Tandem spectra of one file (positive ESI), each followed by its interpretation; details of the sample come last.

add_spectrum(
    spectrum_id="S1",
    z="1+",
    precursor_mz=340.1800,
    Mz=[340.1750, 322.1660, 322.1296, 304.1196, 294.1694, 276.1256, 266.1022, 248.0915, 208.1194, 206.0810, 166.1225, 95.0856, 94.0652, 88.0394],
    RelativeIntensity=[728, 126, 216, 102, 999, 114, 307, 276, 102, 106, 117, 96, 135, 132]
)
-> Likely calcium adduct ion: CaC16H30NO4+. (p = 0.53). It comes off at 4.2 min.

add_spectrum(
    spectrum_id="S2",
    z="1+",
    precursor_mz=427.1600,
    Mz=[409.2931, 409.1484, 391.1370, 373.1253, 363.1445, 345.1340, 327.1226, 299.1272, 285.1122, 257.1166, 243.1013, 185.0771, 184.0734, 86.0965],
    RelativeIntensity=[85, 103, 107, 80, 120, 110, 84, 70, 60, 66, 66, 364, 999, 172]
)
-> Losses from the precursor: CH2O2 + H2O to 363.1445. Small ions: 86.0965 C5H12N+. Formula: undetermined. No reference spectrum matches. It comes off at 4.2 min.

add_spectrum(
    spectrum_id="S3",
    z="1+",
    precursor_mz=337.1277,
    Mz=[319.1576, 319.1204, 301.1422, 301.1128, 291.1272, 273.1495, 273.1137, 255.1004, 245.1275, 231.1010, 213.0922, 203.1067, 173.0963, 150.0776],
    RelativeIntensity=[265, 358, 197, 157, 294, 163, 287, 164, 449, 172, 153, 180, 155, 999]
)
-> Likely calcium adduct ion: CaC14H26O5Na+. (p = 0.58). It comes off at 4.3 min.

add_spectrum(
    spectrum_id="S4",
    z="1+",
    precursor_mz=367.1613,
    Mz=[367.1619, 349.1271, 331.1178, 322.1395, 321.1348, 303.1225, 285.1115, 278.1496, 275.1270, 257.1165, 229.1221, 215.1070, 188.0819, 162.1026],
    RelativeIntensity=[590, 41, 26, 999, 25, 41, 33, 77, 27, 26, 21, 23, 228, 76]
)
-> Best ion formula, uncertain: C16H23N4O6+. (p = 0.76). It comes off at 4.3 min.
Assigned peaks: m/z 162.1026 C9H12N3+; m/z 188.0819 C10H10N3O+; m/z 278.1496 C14H20N3O3+; m/z 322.1395 C15H20N3O5+; m/z 367.1619 precursor

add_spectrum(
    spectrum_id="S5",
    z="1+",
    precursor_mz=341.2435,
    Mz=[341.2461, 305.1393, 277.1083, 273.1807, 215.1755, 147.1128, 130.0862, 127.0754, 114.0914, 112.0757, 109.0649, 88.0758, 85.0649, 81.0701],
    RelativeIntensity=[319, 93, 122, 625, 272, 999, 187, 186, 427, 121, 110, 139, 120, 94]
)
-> Best ion formula, uncertain: C18H33N2O4+. (p = 0.67). It comes off at 4.3 min.
Assigned peaks: m/z 81.0701 C6H9+; m/z 85.0649 C5H9O+; m/z 88.0758 C4H10NO+; m/z 109.0649 C7H9O+; m/z 112.0757 C6H10NO+; m/z 114.0914 C6H12NO+; m/z 127.0754 C7H11O2+; m/z 130.0862 C6H12NO2+; m/z 147.1128 C6H15N2O2+; m/z 215.1755 C11H23N2O2+; m/z 273.1807 C13H25N2O4+; m/z 341.2461 precursor

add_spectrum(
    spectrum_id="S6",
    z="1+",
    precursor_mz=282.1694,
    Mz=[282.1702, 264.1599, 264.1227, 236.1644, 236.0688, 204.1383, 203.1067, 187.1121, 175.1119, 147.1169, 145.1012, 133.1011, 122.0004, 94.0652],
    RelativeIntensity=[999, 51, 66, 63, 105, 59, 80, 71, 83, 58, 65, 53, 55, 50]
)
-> Best ion formula, uncertain: C15H24NO4+. This scan alone may not settle the call. (p = 0.86). It comes off at 4.3 min.
Assigned peaks: m/z 94.0652 C6H8N+; m/z 147.1169 C11H15+; m/z 175.1119 C12H15O+; m/z 187.1121 C13H15O+; m/z 203.1067 C13H15O2+; m/z 204.1383 C13H18NO+; m/z 236.1644 C14H22NO2+; m/z 264.1599 C15H22NO3+; m/z 282.1702 precursor

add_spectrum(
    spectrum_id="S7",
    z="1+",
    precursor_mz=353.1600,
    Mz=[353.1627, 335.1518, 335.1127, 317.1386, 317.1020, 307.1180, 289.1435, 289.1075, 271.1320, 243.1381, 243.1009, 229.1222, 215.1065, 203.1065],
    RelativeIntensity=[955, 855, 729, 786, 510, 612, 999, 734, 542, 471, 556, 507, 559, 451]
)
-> Losses from the precursor: 2 H2O to 317.1386, C2H6O to 307.1180, CH2O2 + H2O to 289.1435. Tentative formulas, best first: C19H21N4O3+, score 0.38. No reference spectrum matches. It comes off at 4.3 min.

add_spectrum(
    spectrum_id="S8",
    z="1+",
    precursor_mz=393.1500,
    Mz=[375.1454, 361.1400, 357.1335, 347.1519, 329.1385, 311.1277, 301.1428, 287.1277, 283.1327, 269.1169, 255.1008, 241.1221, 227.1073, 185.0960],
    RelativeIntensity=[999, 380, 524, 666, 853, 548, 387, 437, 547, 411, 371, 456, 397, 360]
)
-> Likely calcium adduct ion: CaC15H31NO6S+. (p = 0.68). It comes off at 4.3 min.

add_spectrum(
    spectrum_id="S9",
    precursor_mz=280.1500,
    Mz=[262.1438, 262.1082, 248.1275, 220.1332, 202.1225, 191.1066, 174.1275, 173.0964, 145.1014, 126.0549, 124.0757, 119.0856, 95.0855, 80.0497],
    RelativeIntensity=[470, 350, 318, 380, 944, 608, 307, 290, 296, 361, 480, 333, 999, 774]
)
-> Small ions: 126.0549 C6H8NO2+, 124.0757 C7H10NO+, 95.0855 C7H11+, 80.0497 C5H6N+. Formula: undetermined. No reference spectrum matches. It comes off at 4.3 min.

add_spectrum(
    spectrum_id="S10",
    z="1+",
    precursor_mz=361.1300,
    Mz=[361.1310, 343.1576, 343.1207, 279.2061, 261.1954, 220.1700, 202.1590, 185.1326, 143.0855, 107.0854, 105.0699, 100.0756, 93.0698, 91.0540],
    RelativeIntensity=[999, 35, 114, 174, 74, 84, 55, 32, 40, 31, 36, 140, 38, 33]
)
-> Losses from the precursor: H2O to 343.1207. Small ions: 143.0855 C11H11+, 107.0854 C8H11+, 105.0699 C8H9+, 100.0756 C5H10NO+, 93.0698 C7H9+, 91.0540 C7H7+. Possible markers: 91.0540 (benzyl or tropylium). Formula: undetermined. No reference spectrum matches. It comes off at 4.3 min.

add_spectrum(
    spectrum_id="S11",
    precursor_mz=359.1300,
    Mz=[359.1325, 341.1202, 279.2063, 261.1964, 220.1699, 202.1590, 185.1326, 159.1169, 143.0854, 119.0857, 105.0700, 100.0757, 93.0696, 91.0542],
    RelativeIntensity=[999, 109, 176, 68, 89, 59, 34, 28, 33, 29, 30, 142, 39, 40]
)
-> Losses from the precursor: H2O to 341.1202. Small ions: 159.1169 C12H15+, 143.0854 C11H11+, 119.0857 C9H11+, 105.0700 C8H9+, 100.0757 C5H10NO+, 93.0696 C7H9+, 91.0542 C7H7+. Possible markers: 91.0542 (benzyl or tropylium). Formula: undetermined. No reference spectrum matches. It comes off at 4.3 min.

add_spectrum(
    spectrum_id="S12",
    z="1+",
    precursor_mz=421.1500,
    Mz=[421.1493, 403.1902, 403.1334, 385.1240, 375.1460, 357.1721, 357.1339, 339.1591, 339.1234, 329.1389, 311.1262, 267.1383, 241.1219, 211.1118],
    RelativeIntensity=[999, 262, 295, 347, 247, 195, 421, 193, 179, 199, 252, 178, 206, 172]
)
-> Losses from the precursor: CH2O2 to 375.1460, CH2O2 + H2O to 357.1339. Formula: undetermined. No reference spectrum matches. It comes off at 4.4 min.

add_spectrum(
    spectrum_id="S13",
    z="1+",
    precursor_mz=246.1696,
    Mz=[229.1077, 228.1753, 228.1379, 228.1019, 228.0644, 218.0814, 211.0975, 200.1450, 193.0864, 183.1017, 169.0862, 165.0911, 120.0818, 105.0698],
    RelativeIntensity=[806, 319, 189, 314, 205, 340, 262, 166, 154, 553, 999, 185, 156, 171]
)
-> Best ion formula, uncertain: C12H24NO4+. It comes off at 4.4 min.

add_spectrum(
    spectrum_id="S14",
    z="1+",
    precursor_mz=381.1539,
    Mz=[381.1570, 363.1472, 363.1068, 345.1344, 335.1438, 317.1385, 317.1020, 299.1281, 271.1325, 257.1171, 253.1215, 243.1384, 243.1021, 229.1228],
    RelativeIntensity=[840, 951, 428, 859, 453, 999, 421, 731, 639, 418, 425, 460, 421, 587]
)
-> Losses from the precursor: 2 H2O to 345.1344, CH2O2 + H2O to 317.1385. Formula: undetermined. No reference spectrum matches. It comes off at 4.4 min.

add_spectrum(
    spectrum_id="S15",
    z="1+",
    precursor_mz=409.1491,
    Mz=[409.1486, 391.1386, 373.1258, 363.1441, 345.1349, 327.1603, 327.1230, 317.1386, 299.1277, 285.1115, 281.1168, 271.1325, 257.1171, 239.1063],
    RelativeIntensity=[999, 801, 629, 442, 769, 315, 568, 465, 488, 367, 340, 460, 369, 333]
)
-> [M+H]+ of C20H24O9; a weak lead is Eurycomanone, C=C1C(O)C2(O)OCC34C(CC5C(C)=CC(=O)C(O)C5(C)C23)OC(=O)C(O)C14O or something close to it. (p = 0.56). It comes off at 4.4 min.
Assigned peaks: m/z 239.1063 C16H15O2+; m/z 257.1171 C16H17O3+; m/z 271.1325 C17H19O3+; m/z 281.1168 C18H17O3+; m/z 285.1115 C17H17O4+; m/z 299.1277 C18H19O4+; m/z 317.1386 C18H21O5+; m/z 327.1230 C19H19O5+; m/z 345.1349 C19H21O6+; m/z 363.1441 C19H23O7+; m/z 391.1386 C20H23O8+; m/z 409.1486 precursor
Chance of each structure for C20H24O9 [M+H]+: Eurycomanone, C=C1C(O)C2(O)OCC34C(CC5C(C)=CC(=O)C(O)C5(C)C23)OC(=O)C(O)C14O 19%; CC1C(=O)OC2C(O)C34C5CC(C(C)(C)C)C36CC(=O)OC6OC4(C(=O)O5)C12O 9%; CC1=CC(=O)C(O)C2(C)C1CC1OC(=O)C(O)C3(O)C(C)C4(O)C(=O)OCC13C42 7%; something else 65%

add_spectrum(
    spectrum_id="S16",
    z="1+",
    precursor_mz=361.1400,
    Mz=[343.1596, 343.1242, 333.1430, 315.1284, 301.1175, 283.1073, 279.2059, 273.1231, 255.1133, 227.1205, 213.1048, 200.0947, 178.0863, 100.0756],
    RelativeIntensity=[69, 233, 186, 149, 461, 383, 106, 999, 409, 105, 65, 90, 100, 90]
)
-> Small ions: 100.0756 C5H10NO+. Tentative formulas, best first: C18H21N2O6+, score 0.12. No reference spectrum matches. It comes off at 4.4 min.

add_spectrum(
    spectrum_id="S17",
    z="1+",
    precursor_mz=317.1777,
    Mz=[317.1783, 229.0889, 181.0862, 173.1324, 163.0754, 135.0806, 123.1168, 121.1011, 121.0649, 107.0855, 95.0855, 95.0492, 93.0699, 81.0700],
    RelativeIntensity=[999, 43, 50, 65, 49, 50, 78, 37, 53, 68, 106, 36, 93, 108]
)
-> Small ions: 173.1324 C13H17+, 123.1168 C9H15+, 121.1011 C9H13+, 107.0855 C8H11+, 95.0855 C7H11+, 95.0492 C6H7O+, 93.0699 C7H9+, 81.0700 C6H9+. Tentative formulas, best first: C16H29O4S+, score 0.39. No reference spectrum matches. It comes off at 4.4 min.

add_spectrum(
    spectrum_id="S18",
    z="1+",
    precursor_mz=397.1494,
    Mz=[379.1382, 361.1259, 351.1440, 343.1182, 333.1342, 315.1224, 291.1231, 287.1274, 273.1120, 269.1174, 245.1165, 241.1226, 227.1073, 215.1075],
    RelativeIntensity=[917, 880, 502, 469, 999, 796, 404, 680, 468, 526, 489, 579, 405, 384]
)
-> Losses from the precursor: H2O to 379.1382, CH2O2 to 351.1440, 3 H2O to 343.1182, CH2O2 + H2O to 333.1342. Formula: undetermined. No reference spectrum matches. It comes off at 4.4 min.

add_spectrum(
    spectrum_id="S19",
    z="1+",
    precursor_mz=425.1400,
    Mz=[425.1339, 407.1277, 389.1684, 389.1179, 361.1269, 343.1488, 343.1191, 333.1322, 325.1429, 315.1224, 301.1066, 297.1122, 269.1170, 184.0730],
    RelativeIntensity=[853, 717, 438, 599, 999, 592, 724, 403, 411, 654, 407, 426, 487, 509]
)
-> Likely calcium adduct ion: CaC15H31NO8S+. This scan alone may not settle the call. (p = 0.68). It comes off at 4.4 min.

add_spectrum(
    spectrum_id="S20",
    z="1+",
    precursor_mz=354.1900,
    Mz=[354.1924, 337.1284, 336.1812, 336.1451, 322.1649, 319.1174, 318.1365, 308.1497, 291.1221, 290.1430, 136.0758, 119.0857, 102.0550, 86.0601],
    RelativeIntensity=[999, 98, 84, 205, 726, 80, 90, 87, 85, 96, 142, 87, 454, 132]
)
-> Best ion formula, uncertain: C18H28NO6+. This scan alone may not settle the call. (p = 0.70). It comes off at 4.5 min.
Assigned peaks: m/z 86.0601 C4H8NO+; m/z 102.0550 C4H8NO2+; m/z 119.0857 C9H11+; m/z 136.0758 C8H10NO+; m/z 291.1221 C16H19O5+; m/z 308.1497 C16H22NO5+; m/z 322.1649 C17H24NO5+; m/z 336.1812 C18H26NO5+; m/z 354.1924 precursor

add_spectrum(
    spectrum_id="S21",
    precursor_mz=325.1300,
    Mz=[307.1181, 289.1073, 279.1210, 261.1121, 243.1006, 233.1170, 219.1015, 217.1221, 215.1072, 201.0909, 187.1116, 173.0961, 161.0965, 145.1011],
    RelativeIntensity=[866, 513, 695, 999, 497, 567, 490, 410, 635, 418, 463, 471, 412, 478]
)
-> Formula: undetermined. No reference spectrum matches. It comes off at 4.5 min.

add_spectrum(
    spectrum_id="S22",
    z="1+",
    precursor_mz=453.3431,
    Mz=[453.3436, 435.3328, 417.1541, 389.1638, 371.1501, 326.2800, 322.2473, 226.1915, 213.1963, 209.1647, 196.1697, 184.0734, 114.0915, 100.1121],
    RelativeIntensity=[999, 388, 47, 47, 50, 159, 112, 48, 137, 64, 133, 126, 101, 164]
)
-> Losses from the precursor: H2O to 435.3328. Tentative formulas, best first: C24H45N4O4+, score 0.59. If right, neutral C24H44N4O4, [M+H]+. Under C24H45N4O4+: peaks explained: 435.3328 C24H43N4O3+, 326.2800 C18H36N3O2+, 226.1915 C12H24N3O+, 213.1963 C12H25N2O+, 209.1647 C12H21N2O+, 196.1697 C12H22NO+, 114.0915 C6H12NO+, 100.1121 C6H14N+. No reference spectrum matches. It comes off at 4.5 min.

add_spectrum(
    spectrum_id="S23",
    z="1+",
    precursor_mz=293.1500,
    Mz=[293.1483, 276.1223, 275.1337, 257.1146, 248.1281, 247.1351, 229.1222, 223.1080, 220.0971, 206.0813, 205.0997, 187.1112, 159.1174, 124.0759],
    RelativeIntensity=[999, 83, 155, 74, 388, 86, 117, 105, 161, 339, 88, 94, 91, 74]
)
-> Composition C15H21N2O4+; not identified further. This scan alone may not settle the call. (p = 0.93). It comes off at 4.6 min.
Assigned peaks: m/z 124.0759 C7H10NO+; m/z 159.1174 C12H15+; m/z 187.1112 C13H15O+; m/z 206.0813 C11H12NO3+; m/z 220.0971 C12H14NO3+; m/z 223.1080 C11H15N2O3+; m/z 248.1281 C14H18NO3+; m/z 276.1223 C15H18NO4+; m/z 293.1483 precursor

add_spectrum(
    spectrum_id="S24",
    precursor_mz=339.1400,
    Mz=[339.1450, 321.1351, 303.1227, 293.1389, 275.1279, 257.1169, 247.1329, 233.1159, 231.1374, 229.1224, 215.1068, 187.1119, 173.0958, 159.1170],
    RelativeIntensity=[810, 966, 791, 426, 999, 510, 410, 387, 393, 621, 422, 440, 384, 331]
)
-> Likely calcium adduct ion: CaC17H28O2Cl+. (p = 0.63). It comes off at 4.6 min.

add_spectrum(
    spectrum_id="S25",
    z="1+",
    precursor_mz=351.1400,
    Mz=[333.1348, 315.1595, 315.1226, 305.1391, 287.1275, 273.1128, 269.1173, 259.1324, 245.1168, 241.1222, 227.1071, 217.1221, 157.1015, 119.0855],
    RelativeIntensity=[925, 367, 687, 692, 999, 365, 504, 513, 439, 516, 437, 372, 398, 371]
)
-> Small ions: 157.1015 C12H13+, 119.0855 C9H11+. Formula: undetermined. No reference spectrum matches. It comes off at 4.6 min.

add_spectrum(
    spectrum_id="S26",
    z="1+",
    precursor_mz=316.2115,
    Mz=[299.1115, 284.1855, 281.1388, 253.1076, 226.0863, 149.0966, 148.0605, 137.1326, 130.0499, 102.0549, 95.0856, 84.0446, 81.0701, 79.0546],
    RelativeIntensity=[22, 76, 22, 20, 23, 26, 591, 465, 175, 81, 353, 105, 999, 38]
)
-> C16H30NO5+; most likely C16H29NO5 as [M+H]+. No structure assigned. Likely class: Carboxylic acids and derivatives. (p = 0.79). It comes off at 4.6 min.
Assigned peaks: m/z 81.0701 C6H9+; m/z 84.0446 C4H6NO+; m/z 95.0856 C7H11+; m/z 102.0549 C4H8NO2+; m/z 130.0499 C5H8NO3+; m/z 137.1326 C10H17+; m/z 148.0605 C5H10NO4+; m/z 284.1855 C15H26NO4+
Chance of each structure for C16H29NO5 [M+H]+: COC(C)(C)CCCC(C)=CCNC(CCC(=O)O)C(=O)O (in silico) 15%; something else 85%

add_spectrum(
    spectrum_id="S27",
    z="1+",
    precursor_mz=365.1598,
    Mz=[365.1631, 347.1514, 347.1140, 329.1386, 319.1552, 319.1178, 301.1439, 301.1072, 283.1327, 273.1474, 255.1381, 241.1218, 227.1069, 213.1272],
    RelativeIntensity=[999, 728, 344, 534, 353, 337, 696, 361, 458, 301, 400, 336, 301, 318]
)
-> Losses from the precursor: 2 H2O to 329.1386, CH2O2 to 319.1552, C2H6O to 319.1178, CH2O2 + H2O to 301.1439. Tentative formulas, best first: C20H21N4O3+, score 0.13. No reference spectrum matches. It comes off at 4.6 min.

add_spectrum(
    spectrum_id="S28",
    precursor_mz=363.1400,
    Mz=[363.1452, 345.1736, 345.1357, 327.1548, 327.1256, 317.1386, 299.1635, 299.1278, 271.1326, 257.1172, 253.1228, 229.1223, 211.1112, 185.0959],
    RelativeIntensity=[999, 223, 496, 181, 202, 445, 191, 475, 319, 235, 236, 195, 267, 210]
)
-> Formula: undetermined. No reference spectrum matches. It comes off at 4.6 min.

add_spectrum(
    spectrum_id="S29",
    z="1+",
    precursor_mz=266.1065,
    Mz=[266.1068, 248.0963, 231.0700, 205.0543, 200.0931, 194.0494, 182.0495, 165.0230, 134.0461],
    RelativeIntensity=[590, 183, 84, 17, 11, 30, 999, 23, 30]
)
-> Likely CSc1nc(NCC=C(C)CO)c2[nH]cnc2n1 (C11H15N5OS, [M+H]+). Likely class: Imidazopyrimidines. (p = 0.80). It comes off at 4.6 min.
Assigned peaks: m/z 182.0495 C6H8N5S+ (*Nc1nc(SC)nc2nc[nH]c12); m/z 231.0700 C11H11N4S+; m/z 248.0963 C11H14N5S+; m/z 266.1068 precursor
Chance of each structure for C11H15N5OS [M+H]+: CSc1nc(NCC=C(C)CO)c2[nH]cnc2n1 80%; something else 20%

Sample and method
Source given for the study: environmental samples
Instrument: Q Exactive
Sample metadata: material: seawater dissolved organic matter; latitude and longitude as deposited: 34.85 N, 121.58 W; method: C18 reverse phase, positive ESI, Q Exactive; extract: PPL solid-phase extraction, methanol elution
Title: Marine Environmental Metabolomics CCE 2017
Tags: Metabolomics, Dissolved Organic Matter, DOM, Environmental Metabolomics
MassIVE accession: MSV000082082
